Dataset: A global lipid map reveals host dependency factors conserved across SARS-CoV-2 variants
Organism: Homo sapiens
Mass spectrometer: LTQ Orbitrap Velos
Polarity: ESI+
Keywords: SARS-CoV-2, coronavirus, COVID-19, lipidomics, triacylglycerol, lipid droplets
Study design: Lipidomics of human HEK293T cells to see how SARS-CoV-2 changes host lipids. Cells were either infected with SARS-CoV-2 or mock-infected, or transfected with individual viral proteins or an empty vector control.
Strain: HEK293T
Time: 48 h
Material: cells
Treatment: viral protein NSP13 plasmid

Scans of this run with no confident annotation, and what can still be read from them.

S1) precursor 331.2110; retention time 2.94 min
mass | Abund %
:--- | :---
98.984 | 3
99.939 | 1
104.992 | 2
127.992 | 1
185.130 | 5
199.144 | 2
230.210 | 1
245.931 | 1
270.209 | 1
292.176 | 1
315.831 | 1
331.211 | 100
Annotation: Composition C15H32NaO6+; not identified further. This ion alone may not settle the call.

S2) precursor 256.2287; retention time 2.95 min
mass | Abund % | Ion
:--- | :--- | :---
106.917 | 2 | 
110.892 | 2 | 
119.021 | 2 | 
164.961 | 3 | 
167.880 | 3 | 
185.051 | 2 | 
238.218 | 16 | C15H28NO+ (loss of H2O)
256.228 | 100 | precursor
Annotation: Composition C15H30NO2+; not identified further. This scan alone may not settle the call. Confidence 0.92.

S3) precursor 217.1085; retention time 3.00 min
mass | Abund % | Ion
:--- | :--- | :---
111.045 | 8 | C6H7O2+
113.113 | 2 | 
155.071 | 26 | C8H11O3+ (loss of C2H6O2)
157.100 | 2 | 
173.082 | 18 | C8H13O4+ (loss of C2H4O)
179.832 | 2 | 
199.098 | 5 | C10H15O4+ (loss of H2O)
217.107 | 100 | precursor
Annotation: Best ion formula, uncertain: C10H17O5+. This scan alone may not settle the call. Confidence 0.70.
Possible structures (probability): Lactone G (AA-DEG), O=C1CCCCC(=O)OCCOCCO1 as [M+H]+, p=0.42 | bis(2-hydroxyethyl) hexanedioate, O=C(CCCCC(=O)OCCO)OCCO as [M+H-H2O]+, p=0.05 | 6-[2-(2-hydroxyethoxy)ethoxy]-6-oxohexanoic acid, O=C(O)CCCCC(=O)OCCOCCO as [M+H-H2O]+, p=0.04 | other, p=0.49

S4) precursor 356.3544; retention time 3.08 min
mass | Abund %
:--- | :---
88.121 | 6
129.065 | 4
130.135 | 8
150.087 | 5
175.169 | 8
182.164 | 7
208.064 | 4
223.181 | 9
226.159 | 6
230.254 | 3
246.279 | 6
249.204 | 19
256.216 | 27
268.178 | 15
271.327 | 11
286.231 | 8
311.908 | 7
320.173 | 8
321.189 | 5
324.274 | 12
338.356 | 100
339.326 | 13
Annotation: Best ion formula, uncertain: C22H46NO2+. This scan alone may not settle the call. Some main peaks are unassigned, so the spectrum may be mixed.

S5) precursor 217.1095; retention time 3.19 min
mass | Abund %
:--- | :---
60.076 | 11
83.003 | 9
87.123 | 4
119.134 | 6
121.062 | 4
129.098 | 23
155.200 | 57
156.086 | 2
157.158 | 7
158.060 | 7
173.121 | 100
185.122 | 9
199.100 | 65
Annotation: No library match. Formula: undetermined. Mass differences fit H2O to 199.100. Fragments with one fitting formula: 158.060 C10H8NO+.

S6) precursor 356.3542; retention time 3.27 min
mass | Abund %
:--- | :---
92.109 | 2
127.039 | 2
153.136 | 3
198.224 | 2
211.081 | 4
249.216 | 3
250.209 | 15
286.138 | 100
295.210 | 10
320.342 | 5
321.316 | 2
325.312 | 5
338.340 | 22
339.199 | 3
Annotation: Best ion formula, uncertain: C22H46NO2+. Some main peaks are unassigned, so the spectrum may be mixed.

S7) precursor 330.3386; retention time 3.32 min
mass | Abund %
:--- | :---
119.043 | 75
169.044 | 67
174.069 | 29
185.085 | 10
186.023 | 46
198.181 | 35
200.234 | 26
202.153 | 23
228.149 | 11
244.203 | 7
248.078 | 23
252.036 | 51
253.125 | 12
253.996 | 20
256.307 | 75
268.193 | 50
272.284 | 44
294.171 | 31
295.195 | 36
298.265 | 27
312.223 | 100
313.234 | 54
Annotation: Best ion formula, uncertain: C20H44NO2+. This scan alone may not settle the call. Some main peaks are unassigned, so the spectrum may be mixed.

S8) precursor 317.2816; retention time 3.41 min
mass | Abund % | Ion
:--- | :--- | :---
115.082 | 5 | 
128.954 | 20 | 
145.998 | 4 | 
150.191 | 4 | 
234.919 | 7 | 
238.217 | 4 | C15H28NO+ (loss of C2H9NO2)
249.244 | 4 | 
251.039 | 4 | 
256.229 | 100 | C15H30NO2+ (loss of C2H7NO)
317.281 | 18 | precursor
Annotation: Best ion formula, uncertain: C17H37N2O3+. This ion alone may not settle the call. Confidence 0.59.

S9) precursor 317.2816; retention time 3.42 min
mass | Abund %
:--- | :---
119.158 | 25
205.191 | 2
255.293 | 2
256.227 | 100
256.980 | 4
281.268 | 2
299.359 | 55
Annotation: Composition C17H37N2O3+; not identified further. This scan alone may not settle the call.

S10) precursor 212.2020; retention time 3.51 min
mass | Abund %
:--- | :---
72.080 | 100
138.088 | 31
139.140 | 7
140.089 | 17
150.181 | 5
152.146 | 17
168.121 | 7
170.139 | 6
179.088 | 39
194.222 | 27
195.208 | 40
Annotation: Best ion formula, uncertain: C13H26NO+. This scan alone may not settle the call. Some main peaks are unassigned, so the spectrum may be mixed.

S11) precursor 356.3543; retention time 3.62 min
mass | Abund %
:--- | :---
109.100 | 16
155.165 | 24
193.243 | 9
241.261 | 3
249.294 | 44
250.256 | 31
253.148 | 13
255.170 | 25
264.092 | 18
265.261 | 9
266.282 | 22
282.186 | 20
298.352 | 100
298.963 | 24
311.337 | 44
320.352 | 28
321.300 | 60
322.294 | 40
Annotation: Best ion formula, uncertain: C22H46NO2+. This scan alone may not settle the call. Some main peaks are unassigned, so the spectrum may be mixed.

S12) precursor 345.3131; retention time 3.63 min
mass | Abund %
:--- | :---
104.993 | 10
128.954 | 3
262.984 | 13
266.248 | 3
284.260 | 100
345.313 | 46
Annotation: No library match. Tentative formulas, best first: C19H41N2O3+ (score 0.27, explains 38%).

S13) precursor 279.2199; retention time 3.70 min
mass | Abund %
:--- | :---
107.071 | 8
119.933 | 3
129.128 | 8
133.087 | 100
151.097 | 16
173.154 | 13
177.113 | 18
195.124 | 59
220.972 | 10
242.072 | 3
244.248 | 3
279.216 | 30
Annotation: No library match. Formula: undetermined. Fragments with one fitting formula: 129.128 C8H17O+.

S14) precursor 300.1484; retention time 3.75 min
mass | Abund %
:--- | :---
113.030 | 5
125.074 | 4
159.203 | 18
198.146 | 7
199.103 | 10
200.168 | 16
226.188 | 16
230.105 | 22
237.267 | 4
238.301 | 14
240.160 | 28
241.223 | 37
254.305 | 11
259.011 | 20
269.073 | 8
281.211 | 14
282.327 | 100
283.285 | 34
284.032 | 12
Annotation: Best ion formula, uncertain: C14H23ClN3O2+. Some main peaks are unassigned, so the spectrum may be mixed.

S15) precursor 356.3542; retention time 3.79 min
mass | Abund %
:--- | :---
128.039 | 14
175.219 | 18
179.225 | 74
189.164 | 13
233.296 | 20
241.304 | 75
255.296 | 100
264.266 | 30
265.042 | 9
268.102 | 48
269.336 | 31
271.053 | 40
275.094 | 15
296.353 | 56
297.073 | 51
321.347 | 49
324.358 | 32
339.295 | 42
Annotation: Best ion formula, uncertain: C22H46NO2+. Some main peaks are unassigned, so the spectrum may be mixed.
